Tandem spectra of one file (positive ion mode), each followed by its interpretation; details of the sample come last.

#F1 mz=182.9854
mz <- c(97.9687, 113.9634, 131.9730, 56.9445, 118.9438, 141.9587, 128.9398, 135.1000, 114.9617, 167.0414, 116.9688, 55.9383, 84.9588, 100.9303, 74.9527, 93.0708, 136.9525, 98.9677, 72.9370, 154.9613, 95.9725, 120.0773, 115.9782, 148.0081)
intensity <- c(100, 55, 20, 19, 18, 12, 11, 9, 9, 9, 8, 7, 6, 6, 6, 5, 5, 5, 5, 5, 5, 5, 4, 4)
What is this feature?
Reads as inorganic or metal-containing ion. tR 66 s.

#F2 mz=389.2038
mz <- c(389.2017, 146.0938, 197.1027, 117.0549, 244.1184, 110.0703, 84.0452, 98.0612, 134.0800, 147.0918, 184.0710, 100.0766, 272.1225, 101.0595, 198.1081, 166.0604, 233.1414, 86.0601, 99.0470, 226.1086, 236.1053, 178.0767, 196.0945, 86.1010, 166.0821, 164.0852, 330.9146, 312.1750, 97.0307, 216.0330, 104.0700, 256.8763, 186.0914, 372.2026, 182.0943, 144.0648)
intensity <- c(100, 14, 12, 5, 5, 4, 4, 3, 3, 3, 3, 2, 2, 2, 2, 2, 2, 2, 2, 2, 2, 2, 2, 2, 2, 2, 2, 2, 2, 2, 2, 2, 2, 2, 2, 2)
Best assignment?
Low-mass fragments fit 166.0604 C7H8N3O2+, 147.0918 C9H11N2+, 144.0648 C6H10NO3+, 117.0549 C5H9O3+, 104.0700 C4H10NO2+, 86.0601 C4H8NO+. tR 161 s.

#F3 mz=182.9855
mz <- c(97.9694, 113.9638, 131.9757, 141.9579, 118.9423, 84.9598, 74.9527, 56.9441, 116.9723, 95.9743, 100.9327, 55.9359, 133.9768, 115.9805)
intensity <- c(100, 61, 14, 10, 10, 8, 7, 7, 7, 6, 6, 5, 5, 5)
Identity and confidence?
Reads as inorganic or metal-containing ion. tR 11 s.

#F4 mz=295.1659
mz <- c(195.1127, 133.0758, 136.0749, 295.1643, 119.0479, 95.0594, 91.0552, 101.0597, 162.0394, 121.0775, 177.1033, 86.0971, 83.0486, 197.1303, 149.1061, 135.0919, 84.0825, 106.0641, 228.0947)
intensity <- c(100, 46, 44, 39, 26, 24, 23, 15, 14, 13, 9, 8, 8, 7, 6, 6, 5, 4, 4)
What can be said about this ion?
[M+H]+ of C15H22N2O4; probably H-Tyr-Leu-OH, CC(C)CC(NC(=O)C(N)Cc1ccc(O)cc1)C(=O)O or a near isomer. Likely class: Carboxylic acids and derivatives. A better scan would help confirm this. tR 179 s.
Structure candidates for C15H22N2O4 [M+H]+, most likely first: H-Tyr-Leu-OH, CC(C)CC(NC(=O)C(N)Cc1ccc(O)cc1)C(=O)O 36% | H-Tyr-Ile-OH, CCC(C)C(NC(=O)C(N)Cc1ccc(O)cc1)C(=O)O 8% | none of these 56%
Peaks: 83.0486 C5H7O+ | 86.0971 C5H12N+ | 91.0552 C7H7+ | 95.0594 C5H7N2+ | 101.0597 C5H9O2+ | 133.0758 C8H9N2+ | 135.0919 C8H11N2+ | 136.0749 C8H10NO+ | 195.1127 C10H15N2O2+ | 295.1643 C15H23N2O4+ (precursor)

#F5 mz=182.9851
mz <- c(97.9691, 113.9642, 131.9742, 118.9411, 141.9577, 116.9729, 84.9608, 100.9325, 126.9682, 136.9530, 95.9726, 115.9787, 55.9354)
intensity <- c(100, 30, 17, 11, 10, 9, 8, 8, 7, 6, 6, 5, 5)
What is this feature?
Reads as inorganic or metal-containing ion. tR 102 s.

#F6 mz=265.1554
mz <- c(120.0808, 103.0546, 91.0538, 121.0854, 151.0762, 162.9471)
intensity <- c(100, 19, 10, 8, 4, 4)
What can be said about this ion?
Tentatively Phenylalanylvaline, CC(C)C(NC(=O)C(N)Cc1ccccc1)C(=O)O or a related isomer (C14H20N2O3, [M+H]+). tR 168 s.
Structure candidates for C14H20N2O3 [M+H]+, most likely first: Phenylalanylvaline, CC(C)C(NC(=O)C(N)Cc1ccccc1)C(=O)O 67% | none of these 33%
Peaks: 91.0538 C7H7+ | 103.0546 C8H7+ | 120.0808 C8H10N+ | 151.0762 C9H11O2+

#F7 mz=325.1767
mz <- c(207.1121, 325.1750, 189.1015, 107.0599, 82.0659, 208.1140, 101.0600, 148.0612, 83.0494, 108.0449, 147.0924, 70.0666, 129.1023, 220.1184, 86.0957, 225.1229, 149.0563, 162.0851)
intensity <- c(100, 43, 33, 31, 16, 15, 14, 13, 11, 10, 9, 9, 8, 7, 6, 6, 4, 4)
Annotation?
Tentative formulas, best first: C16H25N2O5+ (85% of fragment height). Top candidate: [M+H]+ of C16H24N2O5. If C16H25N2O5+: fragment formulas: 225.1229 C11H17N2O3+, 220.1184 C9H18NO5+, 207.1121 C11H15N2O2+, 189.1015 C11H13N2O+, 149.0563 C4H9N2O4+, 148.0612 C5H10NO4+, 147.0924 C9H11N2+, 129.1023 C6H13N2O+, 108.0449 C6H6NO+, 107.0599 C6H7N2+, 101.0600 C5H9O2+, 86.0957 C5H12N+, 83.0494 C5H7O+, 82.0659 C5H8N+. tR 178 s.

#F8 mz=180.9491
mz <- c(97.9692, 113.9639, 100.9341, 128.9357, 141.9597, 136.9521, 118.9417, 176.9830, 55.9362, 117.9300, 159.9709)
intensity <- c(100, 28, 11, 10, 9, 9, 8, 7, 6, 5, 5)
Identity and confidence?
Reads as inorganic or metal-containing ion. tR 103 s.

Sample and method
Species: Homo sapiens
Mass spectrometer: maXis
Run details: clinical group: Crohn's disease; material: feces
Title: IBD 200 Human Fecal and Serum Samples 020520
